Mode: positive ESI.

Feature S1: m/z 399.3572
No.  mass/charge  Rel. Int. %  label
1  296.294  100  C19H38NO+
2  297.297  23
3  298.299  4
Result: Likely pendecamaine, CCCCCCCCCCCCCCCC(=O)NCCC[N+](C)(C)CC(=O)[O-] or a close isomer (C23H46N2O3, [M+H]+). (p = 0.80). It comes off at 7.9 min.
Chance of each structure for C23H46N2O3 [M+H]+: pendecamaine, CCCCCCCCCCCCCCCC(=O)NCCC[N+](C)(C)CC(=O)[O-]: 0.80; something else: 0.20

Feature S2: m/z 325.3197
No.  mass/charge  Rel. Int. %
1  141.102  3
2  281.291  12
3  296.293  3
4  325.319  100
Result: Ion formula probably C20H41N2O+. It comes off at 7.9 min.

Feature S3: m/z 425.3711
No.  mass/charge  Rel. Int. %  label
1  109.100  4  C8H13+
2  307.264  14  C20H35O2+
3  322.309  100  C21H40NO+
4  323.311  29
Result: Likely CCCCCCCCC=CCCCCCCCC(=O)NCCC[N+](C)(C)CC(=O)O or a close isomer (C25H48N2O3, [M+H]+). (p = 0.70). It comes off at 8.1 min.
Chance of each structure for C25H49N2O3 [M+H]+: CCCCCCCCC=CCCCCCCCC(=O)NCCC[N+](C)(C)CC(=O)O: 0.70; something else: 0.30

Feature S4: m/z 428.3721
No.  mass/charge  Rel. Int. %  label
1  309.278  100  C20H37O2+
2  310.281  19
3  311.283  3
4  428.371  10  C25H50NO4+ (precursor)
Result: [M]+ of C25H50NO4; a weak lead is CCCCCCCCC=CCCCCCCCC(=O)OCC[N+](C)(CCO)CCO or something close to it. (p = 0.59). It comes off at 8.4 min.
Chance of each structure for C25H50NO4 [M]+: CCCCCCCCC=CCCCCCCCC(=O)OCC[N+](C)(CCO)CCO: 0.59; something else: 0.41

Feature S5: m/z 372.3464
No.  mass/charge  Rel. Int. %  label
1  283.263  100  C18H35O2+
2  284.264  18
3  285.270  2
4  310.311  28  C20H40NO+
5  311.312  8
6  354.335  5  C22H44NO2+
7  372.346  5  C22H46NO3+ (precursor)
Result: C22H46NO3+; most likely C22H45NO3 as [M+H]+. No structure assigned. (p = 0.82). It comes off at 8.4 min.
Chance of each structure for C22H46NO3 [M]+: 2-hexadecanoyloxyethyl-(2-hydroxyethyl)-dimethylazanium, CCCCCCCCCCCCCCCC(=O)OCC[N+](C)(C)CCO: 0.11; something else: 0.89

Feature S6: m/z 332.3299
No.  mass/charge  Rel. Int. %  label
1  91.054  30  C7H7+
2  240.267  100  C16H34N+
3  241.272  15
4  242.272  6
5  332.329  87  C23H42N+ (precursor)
Result: [M]+ of C23H42N; a weak lead is dodecyl-[(4-ethylphenyl)methyl]-dimethylazanium, CCCCCCCCCCCC[N+](C)(C)Cc1ccc(CC)cc1 or something close to it. A better scan would help confirm this. (p = 0.54). It comes off at 8.5 min.
Chance of each structure for C23H42N [M]+: dodecyl-[(4-ethylphenyl)methyl]-dimethylazanium, CCCCCCCCCCCC[N+](C)(C)Cc1ccc(CC)cc1: 0.54; something else: 0.46

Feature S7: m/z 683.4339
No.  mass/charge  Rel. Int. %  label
1  177.108  1
2  243.120  2  C12H19O5+
3  683.433  100  C37H63O11+ (precursor)
Result: [M+H]+ of C37H62O11, probably Dereplicator Identification - 26-deoxylaidlomycin, CCC(=O)OC(C(C)C(=O)O)C(C)C1OC2(CCC(C)(C3CCC(C)(C4OC(C5OC(C)(O)C(C)CC5C)CC4C)O3)O2)CC(O)C1C. A better scan would help confirm this. (p = 0.75). It comes off at 8.5 min.
Chance of each structure for C37H62O11 [M+H]+: Dereplicator Identification - 26-deoxylaidlomycin, CCC(=O)OC(C(C)C(=O)O)C(C)C1OC2(CCC(C)(C3CCC(C)(C4OC(C5OC(C)(O)C(C)CC5C)CC4C)O3)O2)CC(O)C1C: 0.75; something else: 0.25

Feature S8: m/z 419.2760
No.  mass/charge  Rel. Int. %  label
1  155.065  2
2  171.059  2
3  293.136  4  C14H22NaO5+
4  294.135  1
5  297.276  10  C19H37O2+
6  298.281  5
7  417.371  2
8  419.276  100  C23H40NaO5+ (precursor)
Result: Ion formula probably C23H40NaO5+. Another ion of the same compound would help confirm this. (p = 0.77). It comes off at 8.6 min.

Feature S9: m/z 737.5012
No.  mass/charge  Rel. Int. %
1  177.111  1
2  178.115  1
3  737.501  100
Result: Ion formula probably C36H74NaO13+. A better scan would help confirm this. It comes off at 8.6 min.

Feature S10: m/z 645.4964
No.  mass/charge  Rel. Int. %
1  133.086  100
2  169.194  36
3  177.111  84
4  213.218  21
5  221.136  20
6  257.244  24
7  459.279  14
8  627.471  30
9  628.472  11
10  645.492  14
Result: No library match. Formula candidates: C34H69N4O5S+, score 0.14. Small ions: 169.194 C12H25+. It comes off at 8.7 min.

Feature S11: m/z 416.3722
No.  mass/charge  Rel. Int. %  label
1  283.262  100  C18H35O2+
2  284.265  23
3  285.270  3
4  297.276  6  C19H37O2+
5  298.285  2
6  416.372  11  C24H50NO4+ (precursor)
Result: Ion formula probably C24H50NO4+. (p = 0.71). It comes off at 8.7 min.

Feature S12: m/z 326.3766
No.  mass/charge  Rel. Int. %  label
1  186.220  29  C12H28N+
2  187.224  4
3  326.376  100  C22H48N+ (precursor)
Result: [M]+ of C22H48N: Didecyl-dimethylammonium, CCCCCCCCCC[N+](C)(C)CCCCCCCCCC, or an isomer much like it. Class: Organonitrogen compounds. (p = 0.96). It comes off at 8.9 min.
Chance of each structure for C22H48N [M]+: Didecyl-dimethylammonium, CCCCCCCCCC[N+](C)(C)CCCCCCCCCC: 0.96; something else: 0.04

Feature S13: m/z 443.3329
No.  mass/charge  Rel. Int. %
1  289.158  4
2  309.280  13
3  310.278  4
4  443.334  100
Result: C23H48NaO6+; most likely C23H48O6 as [M+Na]+. No structure assigned. Another ion of the same compound would help confirm this. (p = 0.86). It comes off at 9.0 min.

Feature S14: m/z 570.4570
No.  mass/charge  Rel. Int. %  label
1  133.085  71  C6H13O3+
2  177.112  35
3  183.210  13  C13H27+
4  221.135  11
5  271.261  14  C17H35O2+
6  315.291  9
7  371.227  18  C16H35O9+
8  553.429  17  C29H61O9+
9  554.435  11
10  568.416  100
Result: C29H64NO9+; most likely C29H60O9 as [M+NH4]+. No structure assigned. (p = 0.83). It comes off at 9.2 min.
Chance of each structure for C29H60O9 [M+NH4]+: CCCCCCCCCCCCCOCCOCCOCCOCCOCCOCCOCCOCCO: 0.19; CC(C)CCCCCCCCCCOCCOCCOCCOCCOCCOCCOCCOCCO: 0.05; something else: 0.76

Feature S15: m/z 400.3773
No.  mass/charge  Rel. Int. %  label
1  311.293  100  C20H39O2+
2  312.296  29
3  313.301  4
4  400.377  16  C24H50NO3+ (precursor)
Result: [M]+ of C24H50NO3; a weak lead is 2-hydroxyethyl-dimethyl-(2-octadecanoyloxyethyl)azanium, CCCCCCCCCCCCCCCCCC(=O)OCC[N+](C)(C)CCO or something close to it. (p = 0.59). It comes off at 9.2 min.
Chance of each structure for C24H50NO3 [M]+: 2-hydroxyethyl-dimethyl-(2-octadecanoyloxyethyl)azanium, CCCCCCCCCCCCCCCCCC(=O)OCC[N+](C)(C)CCO: 0.59; something else: 0.41

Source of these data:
Species named by the depositors: Homo sapiens
Acquired on: maXis
Material: child mattress dust
Health: no asthma
Project: Mattress Dust
